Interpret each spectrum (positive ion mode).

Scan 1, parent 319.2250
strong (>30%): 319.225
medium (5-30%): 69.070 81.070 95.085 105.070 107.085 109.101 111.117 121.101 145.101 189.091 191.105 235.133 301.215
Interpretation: Best ion formula, uncertain: C18H32NaO3+. A better scan would help confirm this. It comes off at 5.9 min.
Annotated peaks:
319.225 C18H32NaO3+ (precursor)
145.101 C11H13+
121.101 C9H13+
111.117 C8H15+
109.101 C8H13+
107.085 C8H11+
105.070 C8H9+
95.085 C7H11+
81.070 C6H9+
69.070 C5H9+

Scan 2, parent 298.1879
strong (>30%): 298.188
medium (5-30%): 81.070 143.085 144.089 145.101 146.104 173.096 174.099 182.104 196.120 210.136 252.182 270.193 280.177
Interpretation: Ion formula C20H25O2+; adduct and structure open. The selected precursor is its M+1 isotope peak. It comes off at 5.9 min.

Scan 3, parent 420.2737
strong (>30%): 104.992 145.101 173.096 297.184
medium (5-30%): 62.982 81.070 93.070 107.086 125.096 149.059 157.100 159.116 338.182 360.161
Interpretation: Best ion formula, uncertain: C24H38NO5+. This ion alone may not settle the call. It comes off at 6.0 min.

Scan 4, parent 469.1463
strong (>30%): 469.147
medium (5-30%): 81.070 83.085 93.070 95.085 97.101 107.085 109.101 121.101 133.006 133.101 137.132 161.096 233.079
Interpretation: By mass alone: 161.096 C11H13O+, 137.132 C10H17+, 133.101 C10H13+, 121.101 C9H13+, 109.101 C8H13+, 107.085 C8H11+, 97.101 C7H13+, 95.085 C7H11+, 93.070 C7H9+, 83.085 C6H11+, 81.070 C6H9+. Formula: undetermined. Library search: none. It comes off at 6.0 min.

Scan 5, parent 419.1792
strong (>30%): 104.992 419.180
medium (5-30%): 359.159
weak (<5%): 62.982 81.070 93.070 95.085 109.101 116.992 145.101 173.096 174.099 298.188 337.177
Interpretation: Mass differences fit C2H4O2 to 359.159. By mass alone: 145.101 C11H13+. Formula: undetermined. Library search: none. It comes off at 6.1 min.

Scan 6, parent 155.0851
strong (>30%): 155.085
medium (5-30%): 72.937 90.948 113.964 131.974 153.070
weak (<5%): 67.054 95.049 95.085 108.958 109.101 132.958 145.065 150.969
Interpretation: Ion formula C12H11+; adduct and structure open. May be an in-source fragment. It comes off at 6.1 min.

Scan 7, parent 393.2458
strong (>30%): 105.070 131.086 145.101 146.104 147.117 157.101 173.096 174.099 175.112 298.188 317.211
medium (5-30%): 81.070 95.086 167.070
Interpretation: Candidate ion formulas, none certain: C23H37O3S+ (84% of fragment height). Under C23H37O3S+: assigned ions: 317.211 C20H29O3+, 175.112 C12H15O+, 173.096 C12H13O+, 167.070 C9H11O3+, 157.101 C12H13+, 147.117 C11H15+, 145.101 C11H13+, 131.086 C10H11+, 105.070 C8H9+, 95.086 C7H11+, 81.070 C6H9+. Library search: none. It comes off at 6.1 min.

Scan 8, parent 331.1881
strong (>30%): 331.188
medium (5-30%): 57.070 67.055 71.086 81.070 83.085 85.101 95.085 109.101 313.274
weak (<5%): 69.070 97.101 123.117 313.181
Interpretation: Best ion formula, uncertain: C18H28NaO4+. A better scan would help confirm this. It comes off at 6.2 min.
Candidates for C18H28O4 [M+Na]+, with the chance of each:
5-O-Methylembelin, CCCCCCCCCCCC1=C(O)C(=O)C=C(OC)C1=O 0.14
other 0.86
Annotated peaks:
331.188 C18H28NaO4+ (precursor)
123.117 C9H15+
109.101 C8H13+
97.101 C7H13+
95.085 C7H11+
85.101 C6H13+
83.085 C6H11+
81.070 C6H9+
71.086 C5H11+
69.070 C5H9+
67.055 C5H7+
57.070 C4H9+

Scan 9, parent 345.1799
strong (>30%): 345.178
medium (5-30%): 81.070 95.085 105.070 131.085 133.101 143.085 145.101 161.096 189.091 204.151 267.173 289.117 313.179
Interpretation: Mass differences fit C4H8 to 289.117. By mass alone: 145.101 C11H13+, 143.085 C11H11+, 133.101 C10H13+, 131.085 C10H11+, 105.070 C8H9+, 95.085 C7H11+, 81.070 C6H9+. Candidate ion formulas, none certain: C19H25N2O4+ (86% of fragment height). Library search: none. It comes off at 6.3 min.

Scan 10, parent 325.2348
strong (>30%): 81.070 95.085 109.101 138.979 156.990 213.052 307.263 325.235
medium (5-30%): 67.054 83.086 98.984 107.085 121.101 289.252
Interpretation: Best ion formula, uncertain: C17H34NaO4+. It comes off at 6.3 min.
Annotated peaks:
325.235 C17H34NaO4+ (precursor)
121.101 C9H13+
109.101 C8H13+
107.085 C8H11+
95.085 C7H11+
83.086 C6H11+
81.070 C6H9+
67.054 C5H7+

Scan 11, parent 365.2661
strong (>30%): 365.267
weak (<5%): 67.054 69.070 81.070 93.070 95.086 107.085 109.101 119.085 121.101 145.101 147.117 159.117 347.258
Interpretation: Best ion formula, uncertain: C20H38NaO4+. This ion alone may not settle the call. It comes off at 6.3 min.
Annotated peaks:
365.267 C20H38NaO4+ (precursor)
159.117 C12H15+
147.117 C11H15+
145.101 C11H13+
121.101 C9H13+
119.085 C9H11+
109.101 C8H13+
107.085 C8H11+
95.086 C7H11+
93.070 C7H9+
81.070 C6H9+
69.070 C5H9+
67.054 C5H7+

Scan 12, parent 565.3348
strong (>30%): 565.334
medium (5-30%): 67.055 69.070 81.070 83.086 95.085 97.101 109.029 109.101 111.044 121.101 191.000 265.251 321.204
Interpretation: By mass alone: 121.101 C9H13+, 111.044 C6H7O2+, 109.101 C8H13+, 109.029 C6H5O2+, 97.101 C7H13+, 95.085 C7H11+, 83.086 C6H11+, 81.070 C6H9+, 69.070 C5H9+, 67.055 C5H7+. Formula: undetermined. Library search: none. It comes off at 6.3 min.

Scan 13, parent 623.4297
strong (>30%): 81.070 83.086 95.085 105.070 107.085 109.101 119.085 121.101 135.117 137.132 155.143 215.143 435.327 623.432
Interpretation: Best ion formula, uncertain: C39H59O6+. It comes off at 6.4 min.
Annotated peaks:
623.432 C39H59O6+ (precursor)
215.143 C15H19O+
155.143 C10H19O+
137.132 C10H17+
135.117 C10H15+
121.101 C9H13+
119.085 C9H11+
109.101 C8H13+
107.085 C8H11+
105.070 C8H9+
95.085 C7H11+
83.086 C6H11+
81.070 C6H9+

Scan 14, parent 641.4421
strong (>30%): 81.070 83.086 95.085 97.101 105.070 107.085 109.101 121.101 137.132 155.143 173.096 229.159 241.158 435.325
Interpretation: Best ion formula, uncertain: C39H61O7+. This ion alone may not settle the call. It comes off at 6.4 min.
Annotated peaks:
435.325 C30H43O2+
241.158 C17H21O+
229.159 C16H21O+
173.096 C12H13O+
155.143 C10H19O+
137.132 C10H17+
121.101 C9H13+
109.101 C8H13+
107.085 C8H11+
105.070 C8H9+
97.101 C7H13+
95.085 C7H11+
83.086 C6H11+
81.070 C6H9+

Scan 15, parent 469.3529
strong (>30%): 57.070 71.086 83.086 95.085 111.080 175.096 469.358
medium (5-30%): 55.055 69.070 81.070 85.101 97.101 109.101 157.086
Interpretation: Best ion formula, uncertain: C27H49O6+. It comes off at 6.4 min.
Annotated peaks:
175.096 C8H15O4+
157.086 C8H13O3+
111.080 C7H11O+
109.101 C8H13+
97.101 C7H13+
95.085 C7H11+
85.101 C6H13+
83.086 C6H11+
81.070 C6H9+
71.086 C5H11+
69.070 C5H9+
57.070 C4H9+
55.055 C4H7+

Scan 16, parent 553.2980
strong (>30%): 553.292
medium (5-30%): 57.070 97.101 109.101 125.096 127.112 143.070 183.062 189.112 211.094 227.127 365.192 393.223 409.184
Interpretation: By mass alone: 143.070 C7H11O3+, 127.112 C8H15O+, 125.096 C8H13O+, 109.101 C8H13+, 97.101 C7H13+, 57.070 C4H9+. Formula: undetermined. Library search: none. It comes off at 6.4 min.

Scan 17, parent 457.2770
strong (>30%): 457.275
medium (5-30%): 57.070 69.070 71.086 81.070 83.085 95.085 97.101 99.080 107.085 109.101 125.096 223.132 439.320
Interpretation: Tentatively Bis[2-(2-butoxyethoxy)ethyl] hexandioate, CCCCOCCOCCOC(=O)CCCCC(=O)OCCOCCOCCCC (C22H42O8, [M+Na]+). This ion alone may not settle the call. It comes off at 6.5 min.
Annotated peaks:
457.275 C22H42NaO8+ (precursor)
223.132 C13H19O3+
125.096 C8H13O+
109.101 C8H13+
107.085 C8H11+
99.080 C6H11O+
97.101 C7H13+
95.085 C7H11+
83.085 C6H11+
81.070 C6H9+
71.086 C5H11+
69.070 C5H9+
57.070 C4H9+

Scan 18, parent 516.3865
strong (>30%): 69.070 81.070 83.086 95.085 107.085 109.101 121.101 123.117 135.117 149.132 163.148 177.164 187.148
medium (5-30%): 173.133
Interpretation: By mass alone: 163.148 C12H19+, 149.132 C11H17+, 135.117 C10H15+, 123.117 C9H15+, 121.101 C9H13+, 109.101 C8H13+, 107.085 C8H11+, 95.085 C7H11+, 83.086 C6H11+, 81.070 C6H9+, 69.070 C5H9+. Candidate ion formulas, none certain: C32H54NO2S+ (92% of fragment height). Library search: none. It comes off at 6.5 min.

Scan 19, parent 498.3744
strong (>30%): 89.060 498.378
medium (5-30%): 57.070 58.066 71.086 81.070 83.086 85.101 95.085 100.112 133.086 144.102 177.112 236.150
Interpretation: By mass alone: 144.102 C7H14NO2+, 133.086 C6H13O3+, 100.112 C6H14N+, 95.085 C7H11+, 89.060 C4H9O2+, 85.101 C6H13+, 83.086 C6H11+, 81.070 C6H9+, 71.086 C5H11+. Formula: undetermined. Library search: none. It comes off at 6.5 min.

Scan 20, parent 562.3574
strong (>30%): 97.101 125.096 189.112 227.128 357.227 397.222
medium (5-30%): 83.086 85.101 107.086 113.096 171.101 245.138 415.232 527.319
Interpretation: Best ion formula, uncertain: C28H52NO10+. It comes off at 6.6 min.
Annotated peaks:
415.232 C21H35O8+
357.227 C19H33O6+
245.138 C12H21O5+
227.128 C12H19O4+
189.112 C9H17O4+
171.101 C9H15O3+
125.096 C8H13O+
113.096 C7H13O+
107.086 C8H11+
97.101 C7H13+
85.101 C6H13+
83.086 C6H11+

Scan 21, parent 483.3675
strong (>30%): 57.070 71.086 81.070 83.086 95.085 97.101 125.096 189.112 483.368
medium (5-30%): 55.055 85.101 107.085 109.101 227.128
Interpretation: Candidate ion formulas, none certain: C28H51O6+ (89% of fragment height). The first would be C28H50O6 as [M+H]+. Under C28H51O6+: main product ions: 227.128 C12H19O4+, 189.112 C9H17O4+, 125.096 C8H13O+, 109.101 C8H13+, 107.085 C8H11+, 97.101 C7H13+, 95.085 C7H11+, 85.101 C6H13+, 83.086 C6H11+, 81.070 C6H9+, 71.086 C5H11+, 57.070 C4H9+, 55.055 C4H7+. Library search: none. It comes off at 6.6 min.

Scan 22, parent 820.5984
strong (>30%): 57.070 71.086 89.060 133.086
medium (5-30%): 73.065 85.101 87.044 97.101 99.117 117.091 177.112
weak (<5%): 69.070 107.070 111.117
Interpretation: Ion C40H86NO15+, likely [M+NH4]+ of C40H82O15; structure open. It comes off at 6.6 min.
Candidates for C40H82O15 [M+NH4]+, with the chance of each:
CCCCCCCCCCCCOCCOCCOCCOCCOCCOCCOCCOCCOCCOCCOCCOCCOCCOCCO 0.42
other 0.58
Annotated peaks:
177.112 C8H17O4+
133.086 C6H13O3+
117.091 C6H13O2+
99.117 C7H15+
97.101 C7H13+
89.060 C4H9O2+
87.044 C4H7O2+
85.101 C6H13+
73.065 C4H9O+
71.086 C5H11+
57.070 C4H9+

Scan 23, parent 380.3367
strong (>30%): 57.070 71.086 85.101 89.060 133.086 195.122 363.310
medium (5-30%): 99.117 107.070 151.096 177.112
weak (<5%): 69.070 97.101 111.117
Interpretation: [M+NH4]+ of C20H42O5; probably 3,6,9,12-Tetraoxatetracosan-1-ol, CCCCCCCCCCCCOCCOCCOCCOCCO or a near isomer. It comes off at 6.7 min.
Candidates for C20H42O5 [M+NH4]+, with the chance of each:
3,6,9,12-Tetraoxatetracosan-1-ol, CCCCCCCCCCCCOCCOCCOCCOCCO 0.79
2-[2-[2-[2-(5-methylundecoxy)ethoxy]ethoxy]ethoxy]ethanol, CCCCCCC(C)CCCCOCCOCCOCCOCCO 0.05
other 0.16
Annotated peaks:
363.310 C20H43O5+
195.122 C8H19O5+
151.096 C6H15O4+
111.117 C8H15+
107.070 C4H11O3+
99.117 C7H15+
97.101 C7H13+
85.101 C6H13+
71.086 C5H11+
57.070 C4H9+

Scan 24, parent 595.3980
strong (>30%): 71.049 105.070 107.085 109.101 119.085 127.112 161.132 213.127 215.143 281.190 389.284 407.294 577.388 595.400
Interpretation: Mass differences fit H2O to 577.388. Candidate ion formulas, none certain: C37H55O6+ (96% of fragment height); C29H59N2O8S+ (100% of fragment height). Under C37H55O6+: main product ions: 577.388 C37H53O5+, 407.294 C28H39O2+, 389.284 C28H37O+, 281.190 C20H25O+, 215.143 C15H19O+, 213.127 C15H17O+, 161.132 C12H17+, 127.112 C8H15O+, 119.085 C9H11+, 109.101 C8H13+, 107.085 C8H11+, 105.070 C8H9+, 71.049 C4H7O+. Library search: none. It comes off at 6.8 min.

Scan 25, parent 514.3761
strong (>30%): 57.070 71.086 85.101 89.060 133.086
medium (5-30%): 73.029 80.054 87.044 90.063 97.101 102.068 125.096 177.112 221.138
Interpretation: By mass alone: 133.086 C6H13O3+, 125.096 C8H13O+, 97.101 C7H13+, 89.060 C4H9O2+, 87.044 C4H7O2+, 85.101 C6H13+, 73.029 C3H5O2+, 71.086 C5H11+. Formula: undetermined. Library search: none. It comes off at 6.8 min.

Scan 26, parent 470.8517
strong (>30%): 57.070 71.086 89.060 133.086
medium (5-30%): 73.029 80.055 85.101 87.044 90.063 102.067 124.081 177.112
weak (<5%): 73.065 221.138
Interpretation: By mass alone: 133.086 C6H13O3+, 89.060 C4H9O2+, 87.044 C4H7O2+, 85.101 C6H13+, 73.029 C3H5O2+, 71.086 C5H11+. Formula: undetermined. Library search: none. It comes off at 6.9 min.

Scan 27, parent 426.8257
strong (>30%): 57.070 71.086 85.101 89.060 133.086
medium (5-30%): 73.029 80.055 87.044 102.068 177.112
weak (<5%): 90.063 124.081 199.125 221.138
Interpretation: By mass alone: 133.086 C6H13O3+, 89.060 C4H9O2+, 87.044 C4H7O2+, 85.101 C6H13+, 73.029 C3H5O2+, 71.086 C5H11+. Formula: undetermined. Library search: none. It comes off at 6.9 min.

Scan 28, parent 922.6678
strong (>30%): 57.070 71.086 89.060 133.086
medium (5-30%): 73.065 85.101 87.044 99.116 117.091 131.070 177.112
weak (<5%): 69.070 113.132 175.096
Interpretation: [M+NH4]+ of C45H92O17; a weak lead is CCCCCCCCCCCCCOCCOCCOCCOCCOCCOCCOCCOCCOCCOCCOCCOCCOCCOCCOCCOCCO or something close to it. It comes off at 7.1 min.
Candidates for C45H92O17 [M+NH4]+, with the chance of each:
CCCCCCCCCCCCCOCCOCCOCCOCCOCCOCCOCCOCCOCCOCCOCCOCCOCCOCCOCCOCCO 0.33
CC(C)CCCCCCCCCCOCCOCCOCCOCCOCCOCCOCCOCCOCCOCCOCCOCCOCCOCCOCCOCCO 0.09
other 0.58
Annotated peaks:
177.112 C8H17O4+
133.086 C6H13O3+
131.070 C6H11O3+
117.091 C6H13O2+
99.116 C7H15+
89.060 C4H9O2+
87.044 C4H7O2+
85.101 C6H13+
73.065 C4H9O+
71.086 C5H11+
69.070 C5H9+
57.070 C4H9+

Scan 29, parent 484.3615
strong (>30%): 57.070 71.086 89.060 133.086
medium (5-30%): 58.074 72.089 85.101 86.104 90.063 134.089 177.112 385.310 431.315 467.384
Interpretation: Ion C27H50NO6+, likely [M+NH4]+ of C27H46O6; structure open. It comes off at 7.2 min.
Annotated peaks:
431.315 C27H43O4+
385.310 C26H41O2+
85.101 C6H13+
71.086 C5H11+
57.070 C4H9+

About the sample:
Source given for the study: environmental samples
Mass spectrometer: Q Exactive
This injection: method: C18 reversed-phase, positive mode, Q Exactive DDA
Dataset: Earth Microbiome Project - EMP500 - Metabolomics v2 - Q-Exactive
